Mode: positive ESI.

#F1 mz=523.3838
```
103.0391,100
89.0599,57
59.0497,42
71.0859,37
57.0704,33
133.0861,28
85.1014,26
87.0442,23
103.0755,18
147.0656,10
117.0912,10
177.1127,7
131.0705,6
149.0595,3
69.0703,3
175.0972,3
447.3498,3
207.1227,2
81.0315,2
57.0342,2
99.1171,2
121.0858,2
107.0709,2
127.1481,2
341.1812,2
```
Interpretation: Fragments: 133.0861 C6H13O3+, 103.0391 C4H7O3+, 89.0599 C4H9O2+, 71.0859 C5H11+, 59.0497 C3H7O+, 57.0704 C4H9+. Best ion formula, uncertain: C27H55O9+. It comes off at 7.2 min.

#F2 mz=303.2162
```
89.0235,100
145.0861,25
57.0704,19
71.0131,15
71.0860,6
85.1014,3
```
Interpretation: Fragment formulas: 145.0861 C7H13O3+, 89.0235 C3H5O3+. [M+H]+ of C16H30O5; best candidate, uncertain: dibutyl 2-butoxybutanedioate, CCCCOC(=O)CC(OCCCC)C(=O)OCCCC. It comes off at 7.3 min.
Chance of each structure for C16H30O5 [M+H]+: dibutyl 2-butoxybutanedioate, CCCCOC(=O)CC(OCCCC)C(=O)OCCCC (0.60); bis(2-methylpropyl) 2-(2-methylpropoxy)butanedioate, CC(C)COC(=O)CC(OCC(C)C)C(=O)OCC(C)C (0.09); not listed (0.31)

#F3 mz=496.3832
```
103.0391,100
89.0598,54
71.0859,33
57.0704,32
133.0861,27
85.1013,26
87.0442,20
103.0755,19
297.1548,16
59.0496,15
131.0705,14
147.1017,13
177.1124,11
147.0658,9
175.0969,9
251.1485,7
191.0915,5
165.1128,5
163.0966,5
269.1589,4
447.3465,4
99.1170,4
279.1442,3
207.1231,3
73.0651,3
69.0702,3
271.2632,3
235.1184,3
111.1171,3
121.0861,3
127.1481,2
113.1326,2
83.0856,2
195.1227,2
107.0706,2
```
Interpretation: Assigned ions: 103.0391 C4H7O3+, 89.0598 C4H9O2+, 71.0859 C5H11+, 57.0704 C4H9+. [M+NH4]+ of C25H50O8; a weak lead is CCCCCCCCCCCCCOCCOCCOCCOCCOCCOCC(=O)O or something close to it. Likely class: Carboxylic acids and derivatives. It comes off at 7.3 min.
Chance of each structure for C25H50O8 [M+NH4]+: CCCCCCCCCCCCCOCCOCCOCCOCCOCCOCC(=O)O (0.60); not listed (0.40)

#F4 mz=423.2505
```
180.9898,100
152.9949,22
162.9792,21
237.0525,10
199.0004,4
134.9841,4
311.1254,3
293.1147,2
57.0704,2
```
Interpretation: [M+H]+ of C20H39O7P; best candidate, uncertain: dibutyl 2-dibutoxyphosphorylbutanedioate, CCCCOC(=O)CC(C(=O)OCCCC)P(=O)(OCCCC)OCCCC. Likely class: Organic phosphonic acids and derivatives. It comes off at 7.3 min.
Chance of each structure for C20H39O7P [M+H]+: dibutyl 2-dibutoxyphosphorylbutanedioate, CCCCOC(=O)CC(C(=O)OCCCC)P(=O)(OCCCC)OCCCC (0.63); not listed (0.37)

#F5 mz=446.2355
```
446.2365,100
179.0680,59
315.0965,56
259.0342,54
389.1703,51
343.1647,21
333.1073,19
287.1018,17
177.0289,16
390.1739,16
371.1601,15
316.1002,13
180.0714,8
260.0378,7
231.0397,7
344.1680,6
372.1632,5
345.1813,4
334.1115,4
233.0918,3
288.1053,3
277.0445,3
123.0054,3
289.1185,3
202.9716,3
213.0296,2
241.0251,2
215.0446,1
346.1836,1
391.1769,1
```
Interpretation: Best ion formula, uncertain: C20H39NaO7P+. The selected precursor is its M+1 isotope peak. It comes off at 7.3 min.

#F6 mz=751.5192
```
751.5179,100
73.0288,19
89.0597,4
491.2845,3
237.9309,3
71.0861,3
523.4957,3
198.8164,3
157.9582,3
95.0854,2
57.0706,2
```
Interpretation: Ion C37H76NaO13+, likely [M+Na]+ of C37H76O13; structure open. Another ion of the same compound would help confirm this. It comes off at 7.3 min.

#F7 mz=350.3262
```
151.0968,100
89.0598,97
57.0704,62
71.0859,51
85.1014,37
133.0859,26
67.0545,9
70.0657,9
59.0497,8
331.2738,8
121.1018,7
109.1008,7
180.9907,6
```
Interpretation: Fragments: 151.0968 C6H15O4+, 57.0704 C4H9+. [M+NH4]+ of C19H40O4; a weak lead is 2-[2-(2-tridecoxyethoxy)ethoxy]ethanol, CCCCCCCCCCCCCOCCOCCOCCO or something close to it. Likely class: Organooxygen compounds. It comes off at 7.3 min.
Chance of each structure for C19H40O4 [M+NH4]+: 2-[2-(2-tridecoxyethoxy)ethoxy]ethanol, CCCCCCCCCCCCCOCCOCCOCCO (0.57); 2-[2-[2-(11-methyldodecoxy)ethoxy]ethoxy]ethanol, CC(C)CCCCCCCCCCOCCOCCOCCO (0.07); not listed (0.36)

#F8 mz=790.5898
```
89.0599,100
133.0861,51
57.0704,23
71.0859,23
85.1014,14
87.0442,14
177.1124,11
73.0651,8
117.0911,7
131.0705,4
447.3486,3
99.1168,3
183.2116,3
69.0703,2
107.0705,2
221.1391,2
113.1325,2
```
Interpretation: Peaks explained: 133.0861 C6H13O3+, 89.0599 C4H9O2+. Ion C39H84NO14+, likely [M+NH4]+ of C39H80O14; structure open. Likely class: Organooxygen compounds. It comes off at 7.3 min.
Chance of each structure for C39H80O14 [M+NH4]+: CCCCCCCCCCCCCOCCOCCOCCOCCOCCOCCOCCOCCOCCOCCOCCOCCOCCO (0.26); CC(C)CCCCCCCCCCOCCOCCOCCOCCOCCOCCOCCOCCOCCOCCOCCOCCOCCO (0.05); not listed (0.69)

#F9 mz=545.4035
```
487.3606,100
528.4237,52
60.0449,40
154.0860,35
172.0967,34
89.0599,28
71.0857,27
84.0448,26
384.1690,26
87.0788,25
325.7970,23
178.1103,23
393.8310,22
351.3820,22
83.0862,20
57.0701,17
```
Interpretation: Best ion formula, uncertain: C28H58NaO8+. Another ion of the same compound would help confirm this. It comes off at 7.4 min.

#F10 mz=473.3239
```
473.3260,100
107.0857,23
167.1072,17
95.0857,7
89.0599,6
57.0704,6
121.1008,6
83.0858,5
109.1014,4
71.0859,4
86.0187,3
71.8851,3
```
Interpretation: Assigned ions: 167.1072 C10H15O2+, 107.0857 C8H11+, 95.0857 C7H11+. Best ion formula, uncertain: C27H46NaO5+. It comes off at 7.4 min.

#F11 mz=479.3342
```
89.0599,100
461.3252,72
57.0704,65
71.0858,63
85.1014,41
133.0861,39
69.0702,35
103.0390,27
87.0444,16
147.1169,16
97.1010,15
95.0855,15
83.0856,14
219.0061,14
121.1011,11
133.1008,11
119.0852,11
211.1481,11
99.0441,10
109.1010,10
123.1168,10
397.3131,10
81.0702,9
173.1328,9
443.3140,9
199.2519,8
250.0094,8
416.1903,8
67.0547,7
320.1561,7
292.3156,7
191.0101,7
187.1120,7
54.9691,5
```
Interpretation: Mass differences fit H2O to 461.3252. Candidate ion formulas, none certain: C26H48NaO6+ (100% of fragment height). The first would be C26H48O6 as [M+Na]+. Under C26H48NaO6+: fragment formulas: 461.3252 C26H46NaO5+, 71.0858 C5H11+, 57.0704 C4H9+. It comes off at 7.4 min.

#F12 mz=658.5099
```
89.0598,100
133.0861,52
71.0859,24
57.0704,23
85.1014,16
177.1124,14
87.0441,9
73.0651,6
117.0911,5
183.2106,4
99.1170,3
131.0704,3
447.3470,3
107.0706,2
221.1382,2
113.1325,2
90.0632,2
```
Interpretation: Fragments: 177.1124 C8H17O4+, 133.0861 C6H13O3+, 89.0598 C4H9O2+, 85.1014 C6H13+, 71.0859 C5H11+, 57.0704 C4H9+. [M+NH4]+ of C33H68O11; a weak lead is C13-Alcohol-10-ethoxylate, CCCCCCCCCCCCCOCCOCCOCCOCCOCCOCCOCCOCCOCCOCCO or something close to it. Likely class: Organooxygen compounds. It comes off at 7.5 min.
Chance of each structure for C33H68O11 [M+NH4]+: C13-Alcohol-10-ethoxylate, CCCCCCCCCCCCCOCCOCCOCCOCCOCCOCCOCCOCCOCCOCCO (0.38); CC(C)CCCCCCCCCCOCCOCCOCCOCCOCCOCCOCCOCCOCCOCCO (0.04); not listed (0.58)

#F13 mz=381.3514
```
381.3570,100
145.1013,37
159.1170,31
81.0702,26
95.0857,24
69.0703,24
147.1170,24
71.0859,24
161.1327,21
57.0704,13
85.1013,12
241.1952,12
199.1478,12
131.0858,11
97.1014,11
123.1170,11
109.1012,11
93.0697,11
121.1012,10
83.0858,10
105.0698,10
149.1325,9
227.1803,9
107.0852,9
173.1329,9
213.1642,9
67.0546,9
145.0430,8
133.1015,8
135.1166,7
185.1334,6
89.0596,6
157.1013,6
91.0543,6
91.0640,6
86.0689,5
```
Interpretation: Candidate ion formulas, none certain: C28H45+ (100% of fragment height). Under C28H45+: assigned ions: 159.1170 C12H15+, 145.1013 C11H13+. It comes off at 7.5 min.

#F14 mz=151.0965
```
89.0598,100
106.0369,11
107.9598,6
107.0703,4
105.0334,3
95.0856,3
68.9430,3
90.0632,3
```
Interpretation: Fragments: 107.0703 C4H11O3+, 89.0598 C4H9O2+. [M+H]+ of C6H14O4; best candidate, uncertain: Triethylene glycol, OCCOCCOCCO. Likely class: Organooxygen compounds. It comes off at 7.5 min.
Chance of each structure for C6H14O4 [M+H]+: Triethylene glycol, OCCOCCOCCO (0.53); not listed (0.47)

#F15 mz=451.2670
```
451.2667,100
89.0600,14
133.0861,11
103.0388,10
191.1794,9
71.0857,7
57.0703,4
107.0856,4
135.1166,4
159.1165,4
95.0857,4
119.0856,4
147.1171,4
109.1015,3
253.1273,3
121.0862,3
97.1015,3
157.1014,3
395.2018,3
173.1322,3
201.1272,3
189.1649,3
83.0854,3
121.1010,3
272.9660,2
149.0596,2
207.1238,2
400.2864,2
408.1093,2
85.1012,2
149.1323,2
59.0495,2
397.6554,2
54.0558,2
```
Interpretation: Best ion formula, uncertain: C23H40NaO7+. Another ion of the same compound would help confirm this. It comes off at 7.5 min.

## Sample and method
Sample origin: Homo sapiens
MS platform: Q Exactive
Sample metadata: extract: 50% methanol; method: C18 RP-UHPLC Q Exactive positive; material: feces; swab type: S3
Dataset: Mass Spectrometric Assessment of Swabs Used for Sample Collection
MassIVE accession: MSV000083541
